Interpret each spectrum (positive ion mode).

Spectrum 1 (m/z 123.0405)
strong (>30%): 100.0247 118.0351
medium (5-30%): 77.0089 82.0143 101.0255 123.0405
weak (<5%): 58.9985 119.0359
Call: Likely magnesium adduct ion: MgC4H7N2O+. Observed at 0.2 min.

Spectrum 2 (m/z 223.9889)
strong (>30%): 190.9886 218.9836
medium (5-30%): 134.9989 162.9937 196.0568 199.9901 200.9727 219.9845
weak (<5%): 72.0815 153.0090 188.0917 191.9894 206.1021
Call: Likely metal adduct ion. Observed at 0.2 min.

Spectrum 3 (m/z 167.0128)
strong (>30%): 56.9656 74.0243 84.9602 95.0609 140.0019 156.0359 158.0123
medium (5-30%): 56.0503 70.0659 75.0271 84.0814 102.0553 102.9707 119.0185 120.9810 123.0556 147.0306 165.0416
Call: Likely inorganic or metal-containing ion. This scan alone may not settle the call. Observed at 0.2 min.

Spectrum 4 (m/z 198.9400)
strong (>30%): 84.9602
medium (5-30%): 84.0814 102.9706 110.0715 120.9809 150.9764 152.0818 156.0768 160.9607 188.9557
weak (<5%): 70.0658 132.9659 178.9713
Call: Likely inorganic or metal-containing ion. Observed at 0.3 min.

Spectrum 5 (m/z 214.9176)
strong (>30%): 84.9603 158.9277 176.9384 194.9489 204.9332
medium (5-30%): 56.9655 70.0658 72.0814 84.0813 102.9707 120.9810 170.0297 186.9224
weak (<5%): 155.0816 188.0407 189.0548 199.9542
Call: Likely inorganic or metal-containing ion. Observed at 0.3 min.

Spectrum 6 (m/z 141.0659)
strong (>30%): 123.0554 [C6H7N2O+ (H2O lost)] 141.0657 [precursor]
medium (5-30%): 81.0453 [C4H5N2+ (C2H4O2 lost)] 95.0608 [C5H7N2+ (CH2O2 lost)]
weak (<5%): 124.0589
Call: Tentatively imidazole propionate, O=C(O)CCc1c[nH]cn1 (C6H8N2O2, [M+H]+). Class: Azoles. Observed at 0.3 min.
Chance of each structure for C6H8N2O2 [M+H]+: 0.53 imidazole propionate, O=C(O)CCc1c[nH]cn1 | 0.05 2-(1,2-dihydropyrazin-2-yl)acetic acid, O=C(O)CC1C=NC=CN1 | 0.42 other

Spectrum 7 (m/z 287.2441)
strong (>30%): 100.0761 [C5H10NO+ (*CCCNC(C)=O)] 171.1492 [C9H19N2O+ (*CCCCNCCCNC(C)=O)]
medium (5-30%): 287.2440 [precursor]
weak (<5%): 172.1528 269.2333
Call: Likely N1,N12-Diacetylspermine, CC(=O)NCCCNCCCCNCCCNC(C)=O (C14H30N4O2, [M+H]+). Class: Carboximidic acids and derivatives. Observed at 0.3 min.
Chance of each structure for C14H30N4O2 [M+H]+: 0.73 N1,N12-Diacetylspermine, CC(=O)NCCCNCCCCNCCCNC(C)=O | 0.27 other

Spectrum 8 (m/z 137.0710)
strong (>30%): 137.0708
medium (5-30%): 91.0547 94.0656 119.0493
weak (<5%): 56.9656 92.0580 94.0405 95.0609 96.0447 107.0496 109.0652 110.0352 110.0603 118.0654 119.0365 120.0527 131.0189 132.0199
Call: Ion formula C7H9N2O+; adduct and structure open. Observed at 0.3 min.

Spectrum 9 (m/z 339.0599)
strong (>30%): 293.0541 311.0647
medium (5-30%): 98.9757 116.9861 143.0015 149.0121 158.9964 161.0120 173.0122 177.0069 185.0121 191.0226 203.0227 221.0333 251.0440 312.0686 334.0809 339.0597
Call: Likely metal adduct ion. Observed at 0.3 min.

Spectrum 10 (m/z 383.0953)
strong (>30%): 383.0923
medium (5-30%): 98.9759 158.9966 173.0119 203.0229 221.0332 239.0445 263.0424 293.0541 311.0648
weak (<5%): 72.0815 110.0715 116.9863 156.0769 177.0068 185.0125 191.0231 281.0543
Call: By mass alone: 156.0769 C6H10N3O2+, 110.0715 C5H8N3+, 72.0815 C4H10N+. Observed at 0.3 min.

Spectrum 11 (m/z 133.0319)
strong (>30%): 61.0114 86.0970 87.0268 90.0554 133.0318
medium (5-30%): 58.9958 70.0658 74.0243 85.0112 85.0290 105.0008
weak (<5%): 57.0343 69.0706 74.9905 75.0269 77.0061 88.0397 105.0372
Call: Losses from the precursor: CH2O2 to 87.0268, CH4S to 85.0290. By mass alone: 85.0290 C4H5O2+. Observed at 0.3 min.

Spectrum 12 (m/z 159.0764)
strong (>30%): 70.0658 [C4H8N+ (C2H3NO3 lost)] 113.0712 [C5H9N2O+ (CH2O2 lost)]
medium (5-30%): 56.9656 72.0814 [C4H10N+ (C2HNO3 lost)] 86.0605 [C4H8NO+ (C2H3NO2 lost)] 86.0969 101.0601 [C5H9O2+ (CH2N2O lost)] 105.0036 114.0375 114.0551 [C5H8NO2+ (CH3NO lost)] 115.0868 [C5H11N2O+ (CO2 lost)] 131.0190 142.1226 149.0295 159.0764 [precursor]
weak (<5%): 84.9603 100.0761 [C5H10NO+ (CHNO2 lost)] 116.0708 [C5H10NO2+ (HNCO lost)]
Call: Ion C6H11N2O3+, likely [M+H]+ of C6H10N2O3; structure open. Observed at 0.3 min.

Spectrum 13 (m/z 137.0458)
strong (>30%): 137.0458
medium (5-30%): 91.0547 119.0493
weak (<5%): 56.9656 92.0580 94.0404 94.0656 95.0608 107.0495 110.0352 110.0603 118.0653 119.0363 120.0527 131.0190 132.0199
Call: Ion formula C5H5N4O+; adduct and structure open. Observed at 0.3 min.

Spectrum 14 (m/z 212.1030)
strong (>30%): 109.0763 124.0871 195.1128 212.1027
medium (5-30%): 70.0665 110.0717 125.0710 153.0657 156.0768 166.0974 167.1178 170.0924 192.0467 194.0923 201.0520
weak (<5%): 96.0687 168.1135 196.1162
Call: Ion formula C9H14N3O3+; adduct and structure open. Observed at 0.3 min.

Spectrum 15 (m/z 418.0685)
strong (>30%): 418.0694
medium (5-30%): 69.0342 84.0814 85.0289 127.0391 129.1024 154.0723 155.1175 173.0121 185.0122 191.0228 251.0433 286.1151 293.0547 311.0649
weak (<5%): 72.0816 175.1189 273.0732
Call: By mass alone: 129.1024 C6H13N2O+, 127.0391 C6H7O3+, 85.0289 C4H5O2+, 84.0814 C5H10N+, 72.0816 C4H10N+, 69.0342 C4H5O+. Observed at 0.3 min.

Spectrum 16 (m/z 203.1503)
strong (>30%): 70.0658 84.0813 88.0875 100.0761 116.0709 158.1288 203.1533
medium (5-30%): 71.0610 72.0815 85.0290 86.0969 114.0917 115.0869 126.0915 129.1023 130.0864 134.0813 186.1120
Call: Losses from the precursor: CH3NO to 158.1288. Ranked ion formulas (unconfirmed): C8H19N4O2+ (score 0.66, explains 93%). The first would be C8H18N4O2 as [M+H]+. Assuming C8H19N4O2+: assigned ions: 158.1288 C7H16N3O+, 130.0864 C6H12NO2+, 129.1023 C6H13N2O+, 126.0915 C7H12NO+, 116.0709 C5H10NO2+, 115.0869 C5H11N2O+, 114.0917 C6H12NO+, 100.0761 C5H10NO+, 88.0875 C3H10N3+, 86.0969 C5H12N+, 85.0290 C4H5O2+, 84.0813 C5H10N+, 72.0815 C4H10N+, 71.0610 C3H7N2+, 70.0658 C4H8N+. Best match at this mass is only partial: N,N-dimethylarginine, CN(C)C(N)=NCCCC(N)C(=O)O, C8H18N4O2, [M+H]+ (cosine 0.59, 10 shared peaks). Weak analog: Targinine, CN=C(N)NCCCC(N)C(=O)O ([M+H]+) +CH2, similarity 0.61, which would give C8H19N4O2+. Observed at 0.3 min.

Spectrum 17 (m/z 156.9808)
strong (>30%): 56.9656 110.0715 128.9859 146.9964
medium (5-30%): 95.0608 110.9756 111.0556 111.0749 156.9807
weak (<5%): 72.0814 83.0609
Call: Losses from the precursor: CO to 128.9859, CH2O2 to 110.9756. Observed at 0.3 min.

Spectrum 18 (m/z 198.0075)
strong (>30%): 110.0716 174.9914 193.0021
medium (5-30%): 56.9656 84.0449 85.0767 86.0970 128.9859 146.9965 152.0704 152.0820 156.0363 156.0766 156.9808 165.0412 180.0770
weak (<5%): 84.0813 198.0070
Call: Likely metal adduct ion. Observed at 0.4 min.

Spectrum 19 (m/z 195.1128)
strong (>30%): 195.1128 [precursor]
medium (5-30%): 123.0919 [C7H11N2+ (C3H4O2 lost)] 125.0711 [C6H9N2O+ (C4H6O lost)] 137.1073 [C8H13N2+ (C2H2O2 lost)] 151.1230 [C9H15N2+ (CO2 lost)] 167.1179 [C9H15N2O+ (CO lost)]
weak (<5%): 70.0658 [C4H8N+ (C6H7NO2 lost)] 84.0814 [C5H10N+ (C5H5NO2 lost)] 86.0969 [C5H12N+ (C5H3NO2 lost)] 87.0445 [C4H7O2+ (C6H8N2 lost)] 96.0449 [C5H6NO+ (C5H9NO lost)] 98.0605 [C5H8NO+ (C5H7NO lost)] 109.0763 [C6H9N2+ (C4H6O2 lost)] 131.0190 135.0441 [C8H7O2+ (C2H8N2 lost)] 135.0915 [C8H11N2+ (C2H4O2 lost)] 149.0293 179.1293
Call: Ion formula C10H15N2O2+; adduct and structure open. This scan alone may not settle the call. Observed at 0.4 min.

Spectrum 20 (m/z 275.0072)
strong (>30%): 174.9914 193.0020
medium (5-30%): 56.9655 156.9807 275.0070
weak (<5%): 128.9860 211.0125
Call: Likely metal adduct ion. Observed at 0.4 min.

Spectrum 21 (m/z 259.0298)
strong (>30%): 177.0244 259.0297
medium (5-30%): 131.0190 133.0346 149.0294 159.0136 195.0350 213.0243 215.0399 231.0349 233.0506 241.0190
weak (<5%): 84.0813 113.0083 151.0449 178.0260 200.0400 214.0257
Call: Losses from the precursor: H2O to 241.0190, CO to 231.0349, CO2 to 215.0399, CH2O2 to 213.0243. Ranked ion formulas (unconfirmed): C10H12ClN2O2S+ (score 0.83, explains 65%); C9H12N2O3PS+ (score 0.16, explains 65%). The first would be C10H11ClN2O2S as [M+H]+. Assuming C10H12ClN2O2S+: peaks explained: 241.0190 C10H10ClN2OS+, 231.0349 C9H12ClN2OS+, 215.0399 C9H12ClN2S+, 213.0243 C9H10ClN2S+, 177.0244 C6H10ClN2S+, 84.0813 C5H10N+. Observed at 0.4 min.

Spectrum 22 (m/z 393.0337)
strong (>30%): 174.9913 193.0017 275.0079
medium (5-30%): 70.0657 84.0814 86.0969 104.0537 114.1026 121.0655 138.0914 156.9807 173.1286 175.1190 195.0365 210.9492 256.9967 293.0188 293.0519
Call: By mass alone: 173.1286 C8H17N2O2+, 138.0914 C8H12NO+, 121.0655 C8H9O+, 114.1026 C5H12N3+, 86.0969 C5H12N+, 84.0814 C5H10N+, 70.0657 C4H8N+. Observed at 0.4 min.

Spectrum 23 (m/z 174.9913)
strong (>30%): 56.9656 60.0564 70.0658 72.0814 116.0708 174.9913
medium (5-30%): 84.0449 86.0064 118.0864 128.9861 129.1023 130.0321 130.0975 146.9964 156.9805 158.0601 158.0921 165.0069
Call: Losses from the precursor: H2O to 156.9805, CO to 146.9964, CH2O2 to 128.9861. Observed at 0.4 min.

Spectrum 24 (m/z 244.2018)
strong (>30%): 100.0761 [C5H10NO+ (C7H16N2O lost)] 114.0916 [C6H12NO+ (C6H14N2O lost)] 244.2018 [precursor]
medium (5-30%): 70.0658 [C4H8N+ (C8H18N2O2 lost)] 71.0611 [C3H7N2+ (C9H19NO2 lost)] 72.0814 [C4H10N+ (C8H16N2O2 lost)] 84.0814 [C5H10N+ (C7H16N2O2 lost)] 112.1124 [C7H14N+ (C5H12N2O2 lost)] 115.0870 [C5H11N2O+ (C7H15NO lost)] 116.0708 [C5H10NO2+ (C7H16N2 lost)] 128.1073 [C7H14NO+ (C5H12N2O lost)] 129.1024 [C6H13N2O+ (C6H13NO lost)] 129.1386 [C7H17N2+ (C5H9NO2 lost)] 157.0971 [C7H13N2O2+ (C5H13N lost)] 158.0812 171.1492 [C9H19N2O+ (C3H7NO lost)] 175.1074 214.1184
Call: Ion formula C12H26N3O2+; adduct and structure open. This scan alone may not settle the call. Observed at 0.4 min.

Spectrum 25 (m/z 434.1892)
strong (>30%): 169.0971 [C8H13N2O2+] 434.1875 [precursor]
medium (5-30%): 70.0658 [C4H8N+] 72.0814 [C4H10N+] 127.0867 [C6H11N2O+] 201.0691 [C8H13N2O2S+] 323.1568 [C12H27N4O2S2+ (C5H5NO2 lost)] 416.1778 [C17H30N5O3S2+ (H2O lost)]
weak (<5%): 84.0814 [C5H10N+] 112.0397 [C5H6NO2+] 112.1123 [C7H14N+] 183.1125 [C9H15N2O2+] 235.0572 240.1709 [C12H22N3O2+ (C5H10N2O2S2 lost)] 257.1971 [C12H25N4O2+ (C5H7NO2S2 lost)] 272.1415 306.1305 [C12H24N3O2S2+ (C5H8N2O2 lost)] 392.1773 [C15H30N5O3S2+ (C2H2O lost)]
Call: Ion C17H32N5O4S2+, likely [M+H]+ of C17H31N5O4S2; structure open. Class: Carboxylic acids and derivatives. Observed at 0.4 min.

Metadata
Species: Rattus norvegicus
Acquired on: Q Exactive
This injection: strain: Sprague Dawley; extract: methanol-water methanol-water (1:1); material: feces; latitude and longitude as deposited: 42.06 N, 87.67 W; treatment: prebiotic diet (GOS and polydextrose); method: C18 reverse phase, positive mode, Q Exactive; sleep: sleep deprivation; time: time point 3
Dataset: ONR Primary - Stool and Plasma
Tags: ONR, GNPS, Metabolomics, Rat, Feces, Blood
